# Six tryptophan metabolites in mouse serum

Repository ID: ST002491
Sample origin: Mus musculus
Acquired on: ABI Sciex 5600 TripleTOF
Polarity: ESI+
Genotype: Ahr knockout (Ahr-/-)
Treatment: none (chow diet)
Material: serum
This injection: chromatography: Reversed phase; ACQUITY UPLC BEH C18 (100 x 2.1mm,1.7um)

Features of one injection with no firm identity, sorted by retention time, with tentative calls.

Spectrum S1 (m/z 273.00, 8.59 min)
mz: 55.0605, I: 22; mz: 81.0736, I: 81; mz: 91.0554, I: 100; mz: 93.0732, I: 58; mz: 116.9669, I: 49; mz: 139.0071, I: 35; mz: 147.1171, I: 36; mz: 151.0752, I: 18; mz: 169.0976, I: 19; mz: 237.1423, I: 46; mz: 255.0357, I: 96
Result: Reads as inorganic or metal-containing ion. A better scan would help confirm this.

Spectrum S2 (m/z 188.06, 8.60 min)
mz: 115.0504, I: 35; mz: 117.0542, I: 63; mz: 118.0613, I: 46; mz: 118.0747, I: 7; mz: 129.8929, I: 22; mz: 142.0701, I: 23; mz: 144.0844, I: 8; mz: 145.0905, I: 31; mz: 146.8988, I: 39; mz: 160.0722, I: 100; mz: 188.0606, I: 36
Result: Reads as inorganic or metal-containing ion. A better scan would help confirm this.

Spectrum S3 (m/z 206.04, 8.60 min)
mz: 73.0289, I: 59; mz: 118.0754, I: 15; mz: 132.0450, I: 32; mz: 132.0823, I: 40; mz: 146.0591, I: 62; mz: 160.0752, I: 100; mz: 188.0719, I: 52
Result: No formula scored well. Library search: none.

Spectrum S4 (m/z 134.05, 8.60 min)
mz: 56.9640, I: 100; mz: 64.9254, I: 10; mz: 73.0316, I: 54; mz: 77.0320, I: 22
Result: Reads as inorganic or metal-containing ion. A better scan would help confirm this.

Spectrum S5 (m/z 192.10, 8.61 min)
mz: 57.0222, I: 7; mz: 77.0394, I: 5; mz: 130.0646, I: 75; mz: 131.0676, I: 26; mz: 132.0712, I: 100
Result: Reads as inorganic or metal-containing ion. A better scan would help confirm this.

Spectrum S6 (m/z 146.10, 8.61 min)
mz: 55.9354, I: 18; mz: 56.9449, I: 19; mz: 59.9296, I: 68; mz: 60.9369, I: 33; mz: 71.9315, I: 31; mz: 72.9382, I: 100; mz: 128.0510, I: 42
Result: Reads as inorganic or metal-containing ion.

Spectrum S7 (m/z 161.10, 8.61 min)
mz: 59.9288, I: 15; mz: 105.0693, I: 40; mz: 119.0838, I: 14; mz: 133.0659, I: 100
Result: Reads as inorganic or metal-containing ion. A better scan would help confirm this.

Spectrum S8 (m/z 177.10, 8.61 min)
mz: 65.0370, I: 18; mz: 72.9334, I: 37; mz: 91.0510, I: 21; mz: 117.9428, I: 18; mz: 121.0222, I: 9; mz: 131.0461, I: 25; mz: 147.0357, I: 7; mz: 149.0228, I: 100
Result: Reads as inorganic or metal-containing ion. A better scan would help confirm this.

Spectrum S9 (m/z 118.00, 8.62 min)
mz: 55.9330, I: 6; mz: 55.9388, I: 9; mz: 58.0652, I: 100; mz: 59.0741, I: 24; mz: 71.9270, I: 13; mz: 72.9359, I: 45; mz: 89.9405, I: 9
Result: Reads as inorganic or metal-containing ion.

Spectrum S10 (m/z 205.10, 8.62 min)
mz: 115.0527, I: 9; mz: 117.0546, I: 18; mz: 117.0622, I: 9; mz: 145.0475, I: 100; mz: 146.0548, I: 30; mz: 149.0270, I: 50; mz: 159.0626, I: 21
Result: Reads as inorganic or metal-containing ion. A better scan would help confirm this.

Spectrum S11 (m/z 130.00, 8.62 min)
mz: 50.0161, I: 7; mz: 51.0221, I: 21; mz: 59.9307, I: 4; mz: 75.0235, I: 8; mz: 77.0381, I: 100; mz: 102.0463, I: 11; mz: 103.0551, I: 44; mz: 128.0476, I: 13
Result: Reads as inorganic or metal-containing ion. A better scan would help confirm this.

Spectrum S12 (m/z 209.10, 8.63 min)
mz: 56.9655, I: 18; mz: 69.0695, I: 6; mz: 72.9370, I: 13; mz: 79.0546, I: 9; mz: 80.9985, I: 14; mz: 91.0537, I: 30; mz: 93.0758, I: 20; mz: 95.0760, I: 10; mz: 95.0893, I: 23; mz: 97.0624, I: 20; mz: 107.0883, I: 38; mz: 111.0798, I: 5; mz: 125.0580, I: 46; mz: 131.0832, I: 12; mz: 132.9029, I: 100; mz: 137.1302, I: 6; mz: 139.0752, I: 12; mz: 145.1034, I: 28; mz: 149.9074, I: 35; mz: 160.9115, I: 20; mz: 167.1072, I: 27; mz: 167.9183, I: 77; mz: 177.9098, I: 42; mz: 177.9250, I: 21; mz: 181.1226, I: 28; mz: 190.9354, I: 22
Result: Reads as inorganic or metal-containing ion. A better scan would help confirm this.

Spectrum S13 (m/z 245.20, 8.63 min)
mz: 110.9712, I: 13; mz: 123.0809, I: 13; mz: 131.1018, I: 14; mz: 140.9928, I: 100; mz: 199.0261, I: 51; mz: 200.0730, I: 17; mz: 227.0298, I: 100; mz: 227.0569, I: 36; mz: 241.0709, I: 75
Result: Reads as inorganic or metal-containing ion. A better scan would help confirm this.

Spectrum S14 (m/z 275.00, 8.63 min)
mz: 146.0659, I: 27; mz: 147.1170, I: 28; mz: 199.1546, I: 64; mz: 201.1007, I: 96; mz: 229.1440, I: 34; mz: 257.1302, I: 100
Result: Reads as inorganic or metal-containing ion. A better scan would help confirm this.

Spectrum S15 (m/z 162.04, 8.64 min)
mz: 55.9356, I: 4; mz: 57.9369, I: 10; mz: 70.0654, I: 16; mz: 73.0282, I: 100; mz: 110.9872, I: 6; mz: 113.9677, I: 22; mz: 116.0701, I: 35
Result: Fragments with one fitting formula: 73.0282 C3H5O2+. No formula scored well. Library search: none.
